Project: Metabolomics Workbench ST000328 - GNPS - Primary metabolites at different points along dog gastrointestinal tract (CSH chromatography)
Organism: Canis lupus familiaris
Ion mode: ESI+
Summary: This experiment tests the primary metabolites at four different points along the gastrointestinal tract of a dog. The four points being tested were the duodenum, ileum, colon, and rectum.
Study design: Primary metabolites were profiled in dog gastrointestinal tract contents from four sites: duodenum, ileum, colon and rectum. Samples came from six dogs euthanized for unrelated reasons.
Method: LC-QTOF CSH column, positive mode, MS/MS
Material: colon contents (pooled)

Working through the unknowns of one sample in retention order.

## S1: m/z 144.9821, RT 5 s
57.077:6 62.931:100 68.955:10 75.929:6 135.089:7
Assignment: Tentative composition C2H7ClO3P+. Much of the strong signal is not assigned to this ion.

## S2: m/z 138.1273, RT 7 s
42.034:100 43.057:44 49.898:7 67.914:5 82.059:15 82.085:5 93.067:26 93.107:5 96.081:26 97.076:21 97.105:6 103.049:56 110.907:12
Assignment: Tentative composition C9H16N+. Much of the strong signal is not assigned to this ion.

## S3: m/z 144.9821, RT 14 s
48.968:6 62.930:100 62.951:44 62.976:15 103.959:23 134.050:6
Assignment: Reads as inorganic or metal-containing ion. This scan alone may not settle the call.

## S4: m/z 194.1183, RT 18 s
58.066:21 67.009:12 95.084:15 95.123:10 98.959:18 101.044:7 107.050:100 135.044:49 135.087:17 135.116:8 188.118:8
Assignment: Composition C11H16NO2+; not identified further. This scan alone may not settle the call.

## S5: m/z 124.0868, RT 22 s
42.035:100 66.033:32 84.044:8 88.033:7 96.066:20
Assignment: Composition C6H10N3+; not identified further. This scan alone may not settle the call.

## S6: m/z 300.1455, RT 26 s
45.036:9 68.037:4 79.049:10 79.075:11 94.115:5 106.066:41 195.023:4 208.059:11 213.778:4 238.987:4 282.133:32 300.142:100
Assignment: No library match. No formula scored well. Losses from the precursor: H2O to 282.133. Fragments with one fitting formula: 106.066 C7H8N+.

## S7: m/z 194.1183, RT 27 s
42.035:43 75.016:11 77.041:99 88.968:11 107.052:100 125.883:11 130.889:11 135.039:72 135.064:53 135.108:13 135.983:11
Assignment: Composition C11H16NO2+; not identified further. Much of the strong signal is not assigned to this ion.

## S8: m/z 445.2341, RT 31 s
72.081:46[C4H10N+] 137.059:23[C8H9O2+] 179.067:9 250.143:100[C14H20NO3+ (loss of C10H13NO3)] 267.169:66[C14H23N2O3+ (loss of C10H10O3)]
Assignment: Tentatively JBIR-94, COc1cc(CCC(=O)NCCCCNC(=O)CCc2ccc(O)c(OC)c2)ccc1O (C24H32N2O6, [M+H]+). Likely class: Phenols.
Candidates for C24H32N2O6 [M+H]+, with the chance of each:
  JBIR-94, COc1cc(CCC(=O)NCCCCNC(=O)CCc2ccc(O)c(OC)c2)ccc1O 0.69
  not listed 0.31

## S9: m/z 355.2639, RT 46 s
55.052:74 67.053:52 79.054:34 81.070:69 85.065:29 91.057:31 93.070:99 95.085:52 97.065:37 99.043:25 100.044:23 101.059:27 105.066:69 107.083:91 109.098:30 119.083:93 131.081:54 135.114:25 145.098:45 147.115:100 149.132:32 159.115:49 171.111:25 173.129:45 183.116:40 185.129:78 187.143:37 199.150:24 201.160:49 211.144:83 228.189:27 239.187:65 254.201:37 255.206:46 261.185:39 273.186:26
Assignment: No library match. No formula scored well. Fragments with one fitting formula: 149.132 C11H17+, 131.081 C5H11N2O2+, 97.065 C6H9O+, 95.085 C7H11+, 93.070 C7H9+, 81.070 C6H9+, 79.054 C6H7+, 67.053 C5H7+.

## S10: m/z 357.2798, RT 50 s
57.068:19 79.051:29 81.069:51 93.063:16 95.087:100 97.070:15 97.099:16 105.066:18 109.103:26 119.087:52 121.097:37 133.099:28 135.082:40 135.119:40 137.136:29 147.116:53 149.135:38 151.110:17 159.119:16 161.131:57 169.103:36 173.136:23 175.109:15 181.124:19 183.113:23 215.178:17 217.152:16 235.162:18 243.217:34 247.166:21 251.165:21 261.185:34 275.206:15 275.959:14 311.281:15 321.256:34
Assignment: Composition C24H37O2+; not identified further. Much of the strong signal is not assigned to this ion.

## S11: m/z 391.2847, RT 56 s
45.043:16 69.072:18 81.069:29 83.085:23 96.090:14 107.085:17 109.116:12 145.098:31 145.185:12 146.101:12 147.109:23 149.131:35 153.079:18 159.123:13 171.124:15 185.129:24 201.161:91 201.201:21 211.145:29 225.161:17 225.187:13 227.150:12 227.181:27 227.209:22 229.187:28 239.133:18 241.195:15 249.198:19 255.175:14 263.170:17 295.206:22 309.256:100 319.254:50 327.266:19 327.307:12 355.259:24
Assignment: Composition C24H39O4+; not identified further. Much of the strong signal is not assigned to this ion.

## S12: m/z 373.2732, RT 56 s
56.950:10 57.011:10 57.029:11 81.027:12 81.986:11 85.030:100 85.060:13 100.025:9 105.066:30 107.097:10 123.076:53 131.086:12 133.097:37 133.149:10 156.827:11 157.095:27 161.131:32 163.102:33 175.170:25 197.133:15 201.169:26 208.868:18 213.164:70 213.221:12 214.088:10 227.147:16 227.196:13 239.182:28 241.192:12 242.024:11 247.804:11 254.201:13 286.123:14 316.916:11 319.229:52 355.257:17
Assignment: Tentative composition C24H37O3+. Much of the strong signal is not assigned to this ion.

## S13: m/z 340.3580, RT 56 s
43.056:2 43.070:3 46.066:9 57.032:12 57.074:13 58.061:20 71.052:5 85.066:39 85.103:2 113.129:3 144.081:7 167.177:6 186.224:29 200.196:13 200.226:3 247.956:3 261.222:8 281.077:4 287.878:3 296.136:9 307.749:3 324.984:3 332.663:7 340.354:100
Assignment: Tentative composition C22H46NO+.

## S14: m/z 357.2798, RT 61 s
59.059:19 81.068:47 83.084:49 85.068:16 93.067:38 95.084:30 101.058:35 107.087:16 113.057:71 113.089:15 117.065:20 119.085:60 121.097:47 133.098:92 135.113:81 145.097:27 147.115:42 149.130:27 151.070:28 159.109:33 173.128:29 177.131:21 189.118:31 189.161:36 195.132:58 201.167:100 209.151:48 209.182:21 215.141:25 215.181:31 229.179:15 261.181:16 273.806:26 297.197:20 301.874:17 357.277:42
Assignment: Composition C24H37O2+; not identified further. Much of the strong signal is not assigned to this ion.

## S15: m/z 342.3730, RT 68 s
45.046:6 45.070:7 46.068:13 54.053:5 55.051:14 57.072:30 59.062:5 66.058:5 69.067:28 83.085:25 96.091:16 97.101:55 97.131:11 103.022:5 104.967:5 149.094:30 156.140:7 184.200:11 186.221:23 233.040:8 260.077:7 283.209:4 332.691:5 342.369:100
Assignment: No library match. No formula scored well. Fragments with one fitting formula: 97.101 C7H13+, 83.085 C6H11+, 45.070 C3H9+.

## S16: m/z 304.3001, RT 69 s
58.066:29[C3H8N+] 91.054:100[C7H7+] 212.233:45 304.303:10
Assignment: Tentative composition C21H38N+. The call may need more than this one scan.
Candidates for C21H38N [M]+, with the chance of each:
  Benzododecinium, CCCCCCCCCCCC[N+](C)(C)Cc1ccccc1 0.54
  not listed 0.46
